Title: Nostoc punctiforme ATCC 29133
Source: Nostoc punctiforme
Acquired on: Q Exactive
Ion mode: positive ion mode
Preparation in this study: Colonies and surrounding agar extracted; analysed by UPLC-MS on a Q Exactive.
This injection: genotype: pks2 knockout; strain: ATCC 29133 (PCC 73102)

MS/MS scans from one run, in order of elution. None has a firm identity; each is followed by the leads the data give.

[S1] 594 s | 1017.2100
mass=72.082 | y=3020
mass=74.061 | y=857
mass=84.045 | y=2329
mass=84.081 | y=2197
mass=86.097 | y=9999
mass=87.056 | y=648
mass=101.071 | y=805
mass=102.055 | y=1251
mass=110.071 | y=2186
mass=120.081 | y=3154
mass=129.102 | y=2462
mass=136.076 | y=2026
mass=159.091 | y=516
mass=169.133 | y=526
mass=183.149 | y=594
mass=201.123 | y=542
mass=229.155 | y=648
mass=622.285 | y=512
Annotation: By mass alone: 159.091 C10H11N2+, 110.071 C5H8N3+, 102.055 C4H8NO2+, 101.071 C4H9N2O+, 87.056 C3H7N2O+, 86.097 C5H12N+, 84.081 C5H10N+, 84.045 C4H6NO+, 74.061 C3H8NO+, 72.082 C4H10N+. No confident formula. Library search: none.

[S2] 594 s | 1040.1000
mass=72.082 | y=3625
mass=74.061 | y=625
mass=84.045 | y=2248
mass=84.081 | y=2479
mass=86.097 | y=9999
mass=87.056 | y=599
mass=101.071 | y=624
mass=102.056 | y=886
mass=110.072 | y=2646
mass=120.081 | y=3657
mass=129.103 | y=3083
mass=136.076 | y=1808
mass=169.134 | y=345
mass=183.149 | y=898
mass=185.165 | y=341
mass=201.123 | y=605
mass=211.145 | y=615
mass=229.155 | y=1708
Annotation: By mass alone: 110.072 C5H8N3+, 102.056 C4H8NO2+, 101.071 C4H9N2O+, 87.056 C3H7N2O+, 86.097 C5H12N+, 84.081 C5H10N+, 84.045 C4H6NO+, 74.061 C3H8NO+, 72.082 C4H10N+. No confident formula. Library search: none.

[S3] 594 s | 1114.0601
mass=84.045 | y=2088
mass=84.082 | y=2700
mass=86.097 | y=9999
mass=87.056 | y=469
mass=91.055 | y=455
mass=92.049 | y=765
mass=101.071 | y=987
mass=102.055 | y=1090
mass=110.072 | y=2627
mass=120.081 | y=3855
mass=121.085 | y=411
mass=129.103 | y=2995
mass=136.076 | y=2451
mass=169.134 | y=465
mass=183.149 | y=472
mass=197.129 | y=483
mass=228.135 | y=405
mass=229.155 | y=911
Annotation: By mass alone: 136.076 C8H10NO+, 102.055 C4H8NO2+, 101.071 C4H9N2O+, 86.097 C5H12N+, 84.082 C5H10N+, 84.045 C4H6NO+. No confident formula. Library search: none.
